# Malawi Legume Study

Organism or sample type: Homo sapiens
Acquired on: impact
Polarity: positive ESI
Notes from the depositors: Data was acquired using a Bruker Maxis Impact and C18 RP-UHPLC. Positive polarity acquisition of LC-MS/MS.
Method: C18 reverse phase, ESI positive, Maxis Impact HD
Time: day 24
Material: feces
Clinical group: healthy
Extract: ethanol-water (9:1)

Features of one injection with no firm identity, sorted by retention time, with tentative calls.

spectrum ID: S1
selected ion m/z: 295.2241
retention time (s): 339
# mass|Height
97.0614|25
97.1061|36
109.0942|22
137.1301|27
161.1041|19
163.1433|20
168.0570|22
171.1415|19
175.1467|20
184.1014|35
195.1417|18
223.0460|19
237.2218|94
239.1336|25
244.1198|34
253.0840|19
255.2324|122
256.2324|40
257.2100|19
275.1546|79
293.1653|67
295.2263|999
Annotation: Ion formula probably C16H32NaO3+. This scan alone may not settle the call.

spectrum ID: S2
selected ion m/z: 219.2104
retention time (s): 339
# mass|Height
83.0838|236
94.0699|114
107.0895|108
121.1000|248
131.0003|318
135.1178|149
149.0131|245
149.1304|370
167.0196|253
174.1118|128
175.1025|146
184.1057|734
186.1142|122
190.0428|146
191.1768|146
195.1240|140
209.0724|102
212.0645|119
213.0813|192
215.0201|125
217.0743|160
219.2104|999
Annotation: Ion formula probably C16H27+. This scan alone may not settle the call. Much of the strong signal is not assigned to this ion.

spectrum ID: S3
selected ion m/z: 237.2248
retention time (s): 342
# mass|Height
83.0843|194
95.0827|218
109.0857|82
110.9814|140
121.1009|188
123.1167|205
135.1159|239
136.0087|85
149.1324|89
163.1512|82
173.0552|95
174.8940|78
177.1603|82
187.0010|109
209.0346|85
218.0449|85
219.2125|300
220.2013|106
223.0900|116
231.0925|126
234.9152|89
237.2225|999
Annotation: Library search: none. Formula: undetermined.

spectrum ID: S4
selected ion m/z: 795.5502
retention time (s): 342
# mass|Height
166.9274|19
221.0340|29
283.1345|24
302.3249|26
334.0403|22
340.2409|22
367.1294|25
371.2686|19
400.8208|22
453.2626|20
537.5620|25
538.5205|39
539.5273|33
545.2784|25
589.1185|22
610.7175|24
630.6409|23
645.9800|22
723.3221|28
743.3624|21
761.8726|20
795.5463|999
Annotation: Ion formula probably C39H80NaO14+. Another ion of the same compound would help confirm this.

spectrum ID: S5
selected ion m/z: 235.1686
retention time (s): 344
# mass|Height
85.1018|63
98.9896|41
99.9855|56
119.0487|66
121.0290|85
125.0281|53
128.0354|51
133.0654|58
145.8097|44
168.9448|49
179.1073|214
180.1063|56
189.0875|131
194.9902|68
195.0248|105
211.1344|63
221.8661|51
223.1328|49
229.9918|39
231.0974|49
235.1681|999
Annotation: Composition C15H23O2+; not identified further. This scan alone may not settle the call.

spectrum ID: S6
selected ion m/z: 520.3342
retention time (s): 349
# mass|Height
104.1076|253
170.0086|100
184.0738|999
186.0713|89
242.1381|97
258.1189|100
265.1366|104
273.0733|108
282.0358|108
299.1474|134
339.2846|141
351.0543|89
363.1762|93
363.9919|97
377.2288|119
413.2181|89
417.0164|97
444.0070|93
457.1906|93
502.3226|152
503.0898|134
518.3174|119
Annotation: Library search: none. Formula: undetermined. Precursor loses H2O to 502.3226. Fragments with one fitting formula: 170.0086 C6H4NO5+, 104.1076 C5H14NO+.

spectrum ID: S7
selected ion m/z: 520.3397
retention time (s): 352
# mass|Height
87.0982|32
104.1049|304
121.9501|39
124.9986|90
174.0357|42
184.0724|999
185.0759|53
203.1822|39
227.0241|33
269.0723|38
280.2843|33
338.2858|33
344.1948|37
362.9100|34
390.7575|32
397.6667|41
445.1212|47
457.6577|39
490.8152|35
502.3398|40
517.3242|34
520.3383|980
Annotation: Probably LPC 18:2, C26H50NO7P, as [M+H]+. Estimated probability 0.74.
Annotated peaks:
- 184.0724 = C5H15NO4P+
- 520.3383 = precursor

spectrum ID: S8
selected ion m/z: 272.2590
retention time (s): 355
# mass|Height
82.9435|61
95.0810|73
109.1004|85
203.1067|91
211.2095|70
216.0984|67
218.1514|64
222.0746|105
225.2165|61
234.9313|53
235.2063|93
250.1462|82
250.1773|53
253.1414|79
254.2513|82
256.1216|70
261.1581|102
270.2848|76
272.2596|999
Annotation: Composition C16H34NO2+; not identified further.
